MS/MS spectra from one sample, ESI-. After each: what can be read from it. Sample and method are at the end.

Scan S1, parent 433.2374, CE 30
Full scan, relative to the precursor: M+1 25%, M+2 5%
INTENSE [above 20% of base peak]:
152.9957 [C3H6O5P-]
MODERATE [5-20%]:
265.2169 [C17H29O2-]
FAINT [below 5%]:
150.9781,279.2321 [C18H31O2-]
Likely the lipid LPA 18:2 (C21H39O7P, [M-H]-). Estimated probability 0.83. tR 7.6 min.

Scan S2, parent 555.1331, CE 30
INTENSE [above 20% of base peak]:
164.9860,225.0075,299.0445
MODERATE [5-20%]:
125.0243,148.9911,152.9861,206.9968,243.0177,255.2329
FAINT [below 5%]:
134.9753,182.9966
Formula candidates: C28H27O10S- (92% of fragment height). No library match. The spectrum may be mixed. tR 7.5 min.

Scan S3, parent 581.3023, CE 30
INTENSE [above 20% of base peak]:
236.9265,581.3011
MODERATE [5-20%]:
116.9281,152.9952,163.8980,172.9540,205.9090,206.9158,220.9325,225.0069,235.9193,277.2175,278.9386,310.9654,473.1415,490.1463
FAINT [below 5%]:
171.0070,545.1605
Tentative composition C27H49O11S-. The spectrum may be mixed. tR 7.6 min.

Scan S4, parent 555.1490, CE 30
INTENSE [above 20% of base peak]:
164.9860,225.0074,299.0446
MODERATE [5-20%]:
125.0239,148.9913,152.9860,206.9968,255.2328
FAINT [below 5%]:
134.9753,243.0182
Formula candidates: C24H31N2O9S2- (100% of fragment height). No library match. The spectrum may be mixed. tR 7.6 min.

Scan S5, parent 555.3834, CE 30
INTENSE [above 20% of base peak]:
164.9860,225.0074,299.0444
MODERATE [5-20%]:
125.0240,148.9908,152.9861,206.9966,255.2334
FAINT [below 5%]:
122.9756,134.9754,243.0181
Formula candidates: C25H57N4O5P2- (100% of fragment height). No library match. The spectrum may be mixed. tR 7.5 min.

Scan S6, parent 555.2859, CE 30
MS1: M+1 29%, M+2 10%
INTENSE [above 20% of base peak]:
555.2858 [C25H47O11S- (precursor)]
MODERATE [5-20%]:
225.0075 [C6H9O7S-]
FAINT [below 5%]:
125.0243 [C6H5O3-],134.9752 [C3H3O4S-],148.9907 [C4H5O4S-],152.9862 [C3H5O5S-],164.9861 [C4H5O5S-],206.9973 [C6H7O6S-],225.1025,255.2329 [C16H31O2-],299.0445 [C9H15O9S-]
[M-H]- of C25H48O11S; a weak lead is CCCCCCCCCCCCCCCC(=O)OC(CO)COC1OC(CS(=O)(=O)O)C(O)C(O)C1O or something close to it. Estimated probability 0.51. tR 7.7 min.

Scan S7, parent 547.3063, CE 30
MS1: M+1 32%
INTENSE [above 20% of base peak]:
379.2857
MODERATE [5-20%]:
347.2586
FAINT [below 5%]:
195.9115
Formula candidates: C34H43O6- (53% of fragment height). The first would be C34H44O6 as [M-H]-. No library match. tR 7.5 min.

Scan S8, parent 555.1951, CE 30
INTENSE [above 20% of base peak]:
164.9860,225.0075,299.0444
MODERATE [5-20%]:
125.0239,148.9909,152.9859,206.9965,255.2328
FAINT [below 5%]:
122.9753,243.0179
Formula candidates: C25H36N2O8PS- (100% of fragment height). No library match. The spectrum may be mixed. tR 7.6 min.

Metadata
Organism: Ipomoea batatas
MS platform: Shimadzu LCMS-9030
Strain: Jane
Material: leaves
Extract: 80% methanol
Method: reversed-phase C18, negative mode, Shimadzu LCMS-9030 qTOF
Run details: chromatography: Reversed phase; Shim pack Velox C18 (100 x 2.1 mm, 2.7 um); sample source: leaves Biological Replication
Data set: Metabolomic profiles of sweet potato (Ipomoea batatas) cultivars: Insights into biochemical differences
